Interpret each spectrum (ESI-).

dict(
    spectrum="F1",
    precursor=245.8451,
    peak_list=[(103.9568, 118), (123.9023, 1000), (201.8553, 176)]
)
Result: Reads as inorganic or metal-containing ion. Elutes at 854 s. Collision energy 77.

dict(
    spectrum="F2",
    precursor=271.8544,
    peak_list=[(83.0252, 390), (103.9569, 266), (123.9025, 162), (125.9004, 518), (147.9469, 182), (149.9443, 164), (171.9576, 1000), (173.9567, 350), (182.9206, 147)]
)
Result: Reads as inorganic or metal-containing ion. Elutes at 855 s. Collision energy 77.

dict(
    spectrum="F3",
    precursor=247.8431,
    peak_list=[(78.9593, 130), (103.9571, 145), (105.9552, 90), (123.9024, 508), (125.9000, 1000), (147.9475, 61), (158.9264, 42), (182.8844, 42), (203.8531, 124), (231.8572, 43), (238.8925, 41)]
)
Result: Reads as inorganic or metal-containing ion. Elutes at 856 s. Collision energy 77.

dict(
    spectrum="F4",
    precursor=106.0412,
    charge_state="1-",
    peak_list=[(41.0146, 1000), (65.0147, 174, "C3HN2- (C2H3N lost)"), (72.0379, 47), (106.0412, 668, "C5H4N3- precursor")]
)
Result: Ion C5H4N3-, likely [M-H]- of C5H5N3; structure open. Elutes at 856 s. Collision energy 77.

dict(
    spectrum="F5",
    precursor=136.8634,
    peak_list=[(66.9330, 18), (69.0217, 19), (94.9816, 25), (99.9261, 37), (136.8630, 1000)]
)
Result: Reads as inorganic or metal-containing ion. A better scan would help confirm this. Elutes at 855 s. Collision energy 77.

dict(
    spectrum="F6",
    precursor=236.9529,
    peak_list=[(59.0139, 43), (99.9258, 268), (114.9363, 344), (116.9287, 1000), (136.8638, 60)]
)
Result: Reads as inorganic or metal-containing ion. A better scan would help confirm this. Elutes at 854 s. Collision energy 77.

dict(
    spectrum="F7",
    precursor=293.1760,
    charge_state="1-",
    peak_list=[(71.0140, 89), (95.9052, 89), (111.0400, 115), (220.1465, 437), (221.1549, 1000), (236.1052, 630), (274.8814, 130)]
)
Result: Tentative formulas, best first: C17H25O4- (73% of fragment height). Under C17H25O4-: peaks explained: 221.1549 C14H21O2-, 71.0140 C3H3O2-. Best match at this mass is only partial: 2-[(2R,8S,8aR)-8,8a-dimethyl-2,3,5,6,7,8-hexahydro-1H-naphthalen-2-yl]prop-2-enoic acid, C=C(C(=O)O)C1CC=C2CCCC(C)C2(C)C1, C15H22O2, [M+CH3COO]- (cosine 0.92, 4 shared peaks). Elutes at 857 s. Collision energy 77.

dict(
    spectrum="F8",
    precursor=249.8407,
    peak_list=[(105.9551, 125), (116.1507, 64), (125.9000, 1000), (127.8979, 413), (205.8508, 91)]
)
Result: Reads as inorganic or metal-containing ion. Elutes at 853 s. Collision energy 77.

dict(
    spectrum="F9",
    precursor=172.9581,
    peak_list=[(76.9700, 248, "CHO2S- (CH4O3S lost)"), (154.9477, 1000, "C2H3O4S2- (H2O lost)"), (172.9591, 53, "C2H5O5S2- precursor")]
)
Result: The ion is C2H5O5S2-. A better scan would help confirm this. Elutes at 856 s. Collision energy 77.

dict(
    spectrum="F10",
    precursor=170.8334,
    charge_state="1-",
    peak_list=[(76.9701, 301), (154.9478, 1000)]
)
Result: Reads as inorganic or metal-containing ion. Elutes at 858 s. Collision energy 77.

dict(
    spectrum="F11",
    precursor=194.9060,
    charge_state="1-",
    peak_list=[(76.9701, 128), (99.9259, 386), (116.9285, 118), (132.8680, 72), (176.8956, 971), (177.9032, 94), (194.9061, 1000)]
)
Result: Reads as inorganic or metal-containing ion. Elutes at 857 s. Collision energy 77.

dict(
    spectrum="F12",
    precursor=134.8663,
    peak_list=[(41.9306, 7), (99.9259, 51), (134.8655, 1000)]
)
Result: Reads as inorganic or metal-containing ion. A better scan would help confirm this. The spectrum may be mixed. Elutes at 853 s. Collision energy 77.

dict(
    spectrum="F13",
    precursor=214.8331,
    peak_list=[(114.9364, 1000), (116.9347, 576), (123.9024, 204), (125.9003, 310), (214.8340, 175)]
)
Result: Reads as inorganic or metal-containing ion. Elutes at 858 s. Collision energy 77.

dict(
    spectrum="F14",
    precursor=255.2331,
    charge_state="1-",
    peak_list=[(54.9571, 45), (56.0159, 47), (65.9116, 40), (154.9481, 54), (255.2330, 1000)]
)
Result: Ion formula probably C16H31O2-. Elutes at 858 s. Collision energy 77.

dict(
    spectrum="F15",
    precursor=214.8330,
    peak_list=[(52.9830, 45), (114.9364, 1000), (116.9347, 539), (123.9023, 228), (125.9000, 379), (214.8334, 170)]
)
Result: Reads as inorganic or metal-containing ion. Elutes at 854 s. Collision energy 77.

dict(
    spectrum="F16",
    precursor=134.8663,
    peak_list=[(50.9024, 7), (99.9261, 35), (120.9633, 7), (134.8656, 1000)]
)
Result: Reads as inorganic or metal-containing ion. A better scan would help confirm this. The spectrum may be mixed. Elutes at 857 s. Collision energy 77.

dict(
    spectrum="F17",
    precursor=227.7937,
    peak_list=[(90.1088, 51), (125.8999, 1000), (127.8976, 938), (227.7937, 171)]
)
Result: Reads as inorganic or metal-containing ion. A better scan would help confirm this. Elutes at 856 s. Collision energy 77.

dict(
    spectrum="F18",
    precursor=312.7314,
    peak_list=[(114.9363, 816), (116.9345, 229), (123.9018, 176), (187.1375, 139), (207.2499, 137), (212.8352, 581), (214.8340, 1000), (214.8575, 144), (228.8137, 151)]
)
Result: Reads as inorganic or metal-containing ion. Elutes at 858 s. Collision energy 77.

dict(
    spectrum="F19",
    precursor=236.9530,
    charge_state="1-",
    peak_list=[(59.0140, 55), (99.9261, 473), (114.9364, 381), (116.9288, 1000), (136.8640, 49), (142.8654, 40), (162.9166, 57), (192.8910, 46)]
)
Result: Reads as inorganic or metal-containing ion. A better scan would help confirm this. Elutes at 858 s. Collision energy 77.

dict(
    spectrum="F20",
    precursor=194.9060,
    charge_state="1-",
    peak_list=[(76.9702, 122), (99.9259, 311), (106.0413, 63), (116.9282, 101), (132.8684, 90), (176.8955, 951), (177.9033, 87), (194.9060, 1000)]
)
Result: Reads as inorganic or metal-containing ion. Elutes at 854 s. Collision energy 77.

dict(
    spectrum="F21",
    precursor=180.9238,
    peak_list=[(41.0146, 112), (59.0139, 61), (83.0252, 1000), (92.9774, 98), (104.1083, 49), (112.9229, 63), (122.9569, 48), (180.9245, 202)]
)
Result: No formula scored well. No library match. Elutes at 854 s. Collision energy 77.

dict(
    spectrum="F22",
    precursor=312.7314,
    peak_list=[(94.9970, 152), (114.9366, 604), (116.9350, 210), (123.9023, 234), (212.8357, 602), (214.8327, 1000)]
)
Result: Reads as inorganic or metal-containing ion. Elutes at 854 s. Collision energy 77.

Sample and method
Acquired on: Thermo Orbitrap Exploris 240
Run type: blank
Sample metadata: material: Bacterial cells
Project: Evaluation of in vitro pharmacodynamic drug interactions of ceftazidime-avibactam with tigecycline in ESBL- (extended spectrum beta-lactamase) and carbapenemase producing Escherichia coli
